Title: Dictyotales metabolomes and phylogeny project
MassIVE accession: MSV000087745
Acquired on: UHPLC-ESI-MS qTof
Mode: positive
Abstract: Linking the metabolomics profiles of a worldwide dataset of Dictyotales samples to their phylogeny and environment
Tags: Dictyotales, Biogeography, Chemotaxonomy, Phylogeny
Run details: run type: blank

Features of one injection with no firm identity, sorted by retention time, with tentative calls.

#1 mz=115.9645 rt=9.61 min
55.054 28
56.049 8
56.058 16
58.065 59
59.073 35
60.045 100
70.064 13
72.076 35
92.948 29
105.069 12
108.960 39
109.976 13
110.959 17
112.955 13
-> Unassigned.

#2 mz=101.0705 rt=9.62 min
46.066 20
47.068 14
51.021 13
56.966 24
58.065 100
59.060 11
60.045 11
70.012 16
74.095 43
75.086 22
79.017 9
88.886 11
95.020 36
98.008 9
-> Ion C4H9N2O+, likely [M+H]+ of C4H8N2O; structure open. Much of the strong signal is not assigned to this ion.

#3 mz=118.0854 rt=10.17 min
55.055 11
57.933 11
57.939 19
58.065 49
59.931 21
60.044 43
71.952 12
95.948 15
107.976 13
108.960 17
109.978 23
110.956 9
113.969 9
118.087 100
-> Composition C5H12NO2+; not identified further. This scan alone may not settle the call.

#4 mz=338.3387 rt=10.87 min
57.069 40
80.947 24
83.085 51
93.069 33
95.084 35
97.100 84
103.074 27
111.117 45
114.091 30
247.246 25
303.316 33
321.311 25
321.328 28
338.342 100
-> Unassigned.

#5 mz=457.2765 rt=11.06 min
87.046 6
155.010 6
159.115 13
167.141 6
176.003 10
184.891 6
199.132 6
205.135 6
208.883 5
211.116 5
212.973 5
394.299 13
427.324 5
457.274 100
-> No annotation.

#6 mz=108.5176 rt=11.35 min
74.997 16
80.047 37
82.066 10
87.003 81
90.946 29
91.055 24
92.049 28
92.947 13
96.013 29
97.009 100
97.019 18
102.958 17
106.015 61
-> Not annotated.

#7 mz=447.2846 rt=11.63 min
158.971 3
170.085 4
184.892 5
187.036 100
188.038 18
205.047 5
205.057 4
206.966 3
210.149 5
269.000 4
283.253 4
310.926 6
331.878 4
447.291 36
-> Tentative composition C28H40NaO3+. This ion alone may not settle the call.
Annotated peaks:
- 187.036: C9H8NaO3+
- 447.291: precursor

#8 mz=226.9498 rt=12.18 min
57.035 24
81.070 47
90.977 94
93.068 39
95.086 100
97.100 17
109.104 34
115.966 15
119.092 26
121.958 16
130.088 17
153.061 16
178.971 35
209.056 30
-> Not annotated.

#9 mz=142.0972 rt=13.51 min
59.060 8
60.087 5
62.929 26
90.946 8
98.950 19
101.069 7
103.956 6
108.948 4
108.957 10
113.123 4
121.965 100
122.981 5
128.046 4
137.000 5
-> Tentative composition C6H12N3O+. This ion alone may not settle the call. Much of the strong signal is not assigned to this ion.

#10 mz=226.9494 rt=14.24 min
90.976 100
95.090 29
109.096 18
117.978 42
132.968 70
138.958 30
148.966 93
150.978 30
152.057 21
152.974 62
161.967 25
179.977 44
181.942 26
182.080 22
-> Likely inorganic or metal-containing ion.
